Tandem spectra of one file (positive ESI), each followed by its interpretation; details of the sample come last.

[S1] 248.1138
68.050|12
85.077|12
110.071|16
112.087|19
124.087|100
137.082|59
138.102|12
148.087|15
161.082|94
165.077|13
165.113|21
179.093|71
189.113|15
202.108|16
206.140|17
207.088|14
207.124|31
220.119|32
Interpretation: Best ion formula, uncertain: C11H14N5O2+. Retention time: 491 s.
Peaks: 68.050: C4H6N+; 85.077: C4H9N2+; 110.071: C5H8N3+; 112.087: C5H10N3+; 124.087: C6H10N3+; 137.082: C6H9N4+; 138.102: C7H12N3+; 148.087: C8H10N3+; 161.082: C8H9N4+ loss of C3H5NO2; 165.077: C7H9N4O+ loss of C4H5NO; 165.113: C8H13N4+ loss of C3HNO2; 179.093: C8H11N4O+ loss of C3H3NO; 189.113: C10H13N4+ loss of CHNO2; 202.108: C10H12N5+ loss of CH2O2; 207.088: C9H11N4O2+ loss of C2H3N; 220.119: C10H14N5O+ loss of CO

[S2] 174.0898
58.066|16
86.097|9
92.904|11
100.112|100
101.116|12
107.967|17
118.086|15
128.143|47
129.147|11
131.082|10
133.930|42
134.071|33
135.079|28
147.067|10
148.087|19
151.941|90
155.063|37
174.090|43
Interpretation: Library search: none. No confident formula. Small ions: 134.071 C7H8N3+, 86.097 C5H12N+. Retention time: 495 s.

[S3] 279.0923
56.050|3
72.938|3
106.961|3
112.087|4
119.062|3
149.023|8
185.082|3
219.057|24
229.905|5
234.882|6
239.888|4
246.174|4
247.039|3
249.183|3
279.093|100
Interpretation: Best ion formula, uncertain: C18H16OP+. This scan alone may not settle the call. Retention time: 492 s.

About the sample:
Sample origin: Homo sapiens
Instrument: Q Exactive
Material: blood plasma
Dataset: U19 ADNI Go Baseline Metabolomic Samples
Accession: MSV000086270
